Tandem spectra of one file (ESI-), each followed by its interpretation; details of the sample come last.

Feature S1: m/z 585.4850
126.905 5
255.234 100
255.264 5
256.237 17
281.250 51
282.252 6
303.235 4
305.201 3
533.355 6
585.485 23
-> Ion formula probably C36H66NaO4-. This ion alone may not settle the call. Retention time: 9.2 min.
Peak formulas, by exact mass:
  m/z 585.485 C36H66NaO4- precursor
  m/z 255.234 C16H31O2-

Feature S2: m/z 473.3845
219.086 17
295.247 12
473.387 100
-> Ion formula probably C27H53O6-. This ion alone may not settle the call. Retention time: 9.4 min.

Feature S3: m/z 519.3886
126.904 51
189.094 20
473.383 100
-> Ion formula probably C32H55O3S-. Retention time: 9.3 min.
Peak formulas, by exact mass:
  m/z 473.383 C31H53OS- (CH2O2 lost)

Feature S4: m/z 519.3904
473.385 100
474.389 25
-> Ion formula probably C28H55O8-. Retention time: 9.3 min.
Peak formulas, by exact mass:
  m/z 473.385 C27H53O6- (CH2O2 lost)

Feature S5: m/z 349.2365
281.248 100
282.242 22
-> Composition C19H34NaO4-; not identified further. Likely class: Fatty Acyls. This ion alone may not settle the call. Retention time: 9.2 min.
Peak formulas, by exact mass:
  m/z 281.248 C18H33O2- (CHNaO2 lost)

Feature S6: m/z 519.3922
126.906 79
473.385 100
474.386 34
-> Ion formula probably C28H55O8-. Some main peaks are unassigned, so the spectrum may be mixed. Retention time: 9.4 min.

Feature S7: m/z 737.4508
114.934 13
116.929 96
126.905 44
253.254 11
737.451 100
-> Ion formula probably C37H69O12S-. A better scan would help confirm this. Some main peaks are unassigned, so the spectrum may be mixed. Retention time: 9.2 min.

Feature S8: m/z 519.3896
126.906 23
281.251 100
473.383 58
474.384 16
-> Ion formula probably C28H55O8-. Retention time: 9.2 min.

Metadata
Organism: Asparagopsis taxiformis
Instrument: Bruker timsTOF
Study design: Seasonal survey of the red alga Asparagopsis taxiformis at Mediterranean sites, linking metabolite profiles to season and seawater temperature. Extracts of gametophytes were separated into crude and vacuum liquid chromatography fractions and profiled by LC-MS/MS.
Sample metadata: sampling year: 2021; material: gametophyte thalli; time: Winter; temp: 20; chromatography: Reversed phase; Phenomenex Kinetex C18 (50 x 2.1mm,1.7um)
Title: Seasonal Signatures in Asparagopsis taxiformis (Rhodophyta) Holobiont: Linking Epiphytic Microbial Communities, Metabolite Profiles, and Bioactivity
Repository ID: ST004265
